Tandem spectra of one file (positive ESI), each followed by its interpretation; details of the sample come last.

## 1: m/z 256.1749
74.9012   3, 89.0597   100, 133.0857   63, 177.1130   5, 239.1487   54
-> [M+NH4]+ of C10H22O6; probably pentaethylene glycol, OCCOCCOCCOCCOCCO or a near isomer. Class: Organooxygen compounds. RT = 8.8 min.
Possible structures for C10H22O6 [M+NH4]+ (probability): pentaethylene glycol, OCCOCCOCCOCCOCCO: 46%; not listed: 54%
Peaks: 239.1487 C10H23O6+ loss of NH3; 177.1130 C8H17O4+ loss of C2H9NO2; 133.0857 C6H13O3+; 89.0597 C4H9O2+

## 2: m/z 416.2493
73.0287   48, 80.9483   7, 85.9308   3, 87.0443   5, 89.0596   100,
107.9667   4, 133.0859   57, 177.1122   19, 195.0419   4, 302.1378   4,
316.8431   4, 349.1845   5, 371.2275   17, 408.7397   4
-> C17H38NO10+; most likely C17H34O10 as [M+NH4]+. No structure assigned. Class: Carboxylic acids and derivatives. RT = 8.9 min.
Possible structures for C17H34O10 [M+NH4]+ (probability): O=COCCOCCOCCOCCOCCOCCOCCOCCO (in silico): 21%; not listed: 79%
Peaks: 371.2275 C16H35O9+ loss of CH3NO; 349.1845 C16H29O8+ loss of CH9NO2; 177.1122 C8H17O4+; 133.0859 C6H13O3+; 89.0596 C4H9O2+; 87.0443 C4H7O2+; 73.0287 C3H5O2+

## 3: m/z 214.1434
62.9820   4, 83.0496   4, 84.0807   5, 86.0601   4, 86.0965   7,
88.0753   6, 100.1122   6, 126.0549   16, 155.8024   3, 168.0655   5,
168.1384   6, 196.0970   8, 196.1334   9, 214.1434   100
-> C11H20NO3+; most likely C11H19NO3 as [M+H]+. No structure assigned. RT = 8.9 min.
Possible structures for C11H19NO3 [M+H]+ (probability): 4-methyl-2-[[(Z)-2-methylbut-2-enoyl]amino]pentanoic acid, CC=C(C)C(=O)NC(CC(C)C)C(=O)O: 6%; CCC(C)CNC(=O)CC=CCC(=O)O (in silico): 5%; not listed: 89%
Peaks: 214.1434 C11H20NO3+ precursor; 196.1334 C11H18NO2+ loss of H2O; 168.1384 C10H18NO+ loss of CH2O2; 126.0549 C6H8NO2+ loss of C5H12O; 100.1122 C6H14N+; 88.0753 C4H10NO+; 86.0965 C5H12N+; 86.0601 C4H8NO+; 84.0807 C5H10N+; 83.0496 C5H7O+

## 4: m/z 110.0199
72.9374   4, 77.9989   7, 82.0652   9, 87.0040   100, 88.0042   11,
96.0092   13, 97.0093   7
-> Reads as magnesium adduct ion (MgC2H4N3O+). RT = 8.9 min

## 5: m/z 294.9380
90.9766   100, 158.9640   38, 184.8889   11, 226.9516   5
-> Likely inorganic or metal-containing ion. RT = 9.0 min

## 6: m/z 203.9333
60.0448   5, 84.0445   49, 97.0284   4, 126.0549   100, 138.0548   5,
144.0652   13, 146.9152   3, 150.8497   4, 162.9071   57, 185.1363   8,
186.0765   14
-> Formula: undetermined. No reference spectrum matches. RT = 9.0 min

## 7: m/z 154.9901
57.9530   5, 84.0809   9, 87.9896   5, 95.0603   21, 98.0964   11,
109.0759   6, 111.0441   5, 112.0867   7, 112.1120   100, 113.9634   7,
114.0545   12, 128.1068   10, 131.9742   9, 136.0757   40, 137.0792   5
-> Reads as iron adduct ion (FeC4H7N2O+). This scan alone may not settle the call. RT = 9.0 min

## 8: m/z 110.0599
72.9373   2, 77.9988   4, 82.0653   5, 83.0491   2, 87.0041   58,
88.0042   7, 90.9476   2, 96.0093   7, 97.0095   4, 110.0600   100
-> The ion is C6H8NO+. RT = 9.0 min

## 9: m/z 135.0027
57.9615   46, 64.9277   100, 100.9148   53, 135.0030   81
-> Likely inorganic or metal-containing ion. This scan alone may not settle the call. RT = 9.0 min

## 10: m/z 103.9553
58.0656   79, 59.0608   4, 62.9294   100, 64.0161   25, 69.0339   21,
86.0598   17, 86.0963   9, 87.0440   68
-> Formula: undetermined. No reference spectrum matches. RT = 9.0 min

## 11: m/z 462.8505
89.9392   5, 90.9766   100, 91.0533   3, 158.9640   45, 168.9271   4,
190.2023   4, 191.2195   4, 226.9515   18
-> Reads as salt cluster ion (C4H8O10Cl2Na6K+). RT = 9.0 min

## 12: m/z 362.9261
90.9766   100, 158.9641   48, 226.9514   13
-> Reads as salt cluster ion (C5H5O10Na6+). RT = 9.1 min

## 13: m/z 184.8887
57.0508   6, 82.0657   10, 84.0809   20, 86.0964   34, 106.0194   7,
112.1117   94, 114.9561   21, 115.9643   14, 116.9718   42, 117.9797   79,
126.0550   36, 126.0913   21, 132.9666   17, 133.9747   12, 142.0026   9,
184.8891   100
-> Likely inorganic or metal-containing ion. This scan alone may not settle the call. RT = 9.1 min

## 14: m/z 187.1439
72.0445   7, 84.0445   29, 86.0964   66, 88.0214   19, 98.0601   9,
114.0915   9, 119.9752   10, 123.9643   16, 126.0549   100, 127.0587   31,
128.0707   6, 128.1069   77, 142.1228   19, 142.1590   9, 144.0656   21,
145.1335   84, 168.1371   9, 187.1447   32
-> C9H19N2O2+; most likely C9H18N2O2 as [M+H]+. No structure assigned. RT = 9.1 min.
Possible structures for C9H18N2O2 [M+H]+ (probability): N-(5-acetamidopentyl)acetamide, CC(=O)NCCCCCNC(C)=O: 23%; not listed: 77%
Peaks: 187.1447 C9H19N2O2+ precursor; 145.1335 C7H17N2O+ loss of C2H2O; 142.1228 C8H16NO+ loss of CH3NO; 128.1069 C7H14NO+ loss of C2H5NO; 128.0707 C6H10NO2+ loss of C3H9N; 114.0915 C6H12NO+ loss of C3H7NO; 98.0601 C5H8NO+ loss of C4H11NO; 86.0964 C5H12N+; 84.0445 C4H6NO+; 72.0445 C3H6NO+

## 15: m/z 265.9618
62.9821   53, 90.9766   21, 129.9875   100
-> Likely inorganic or metal-containing ion. RT = 9.2 min

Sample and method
Acquired on: Q Exactive
Study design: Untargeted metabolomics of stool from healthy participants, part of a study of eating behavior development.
Method: C18 RP-UHPLC, Q Exactive, positive mode
Run type: blank
Project: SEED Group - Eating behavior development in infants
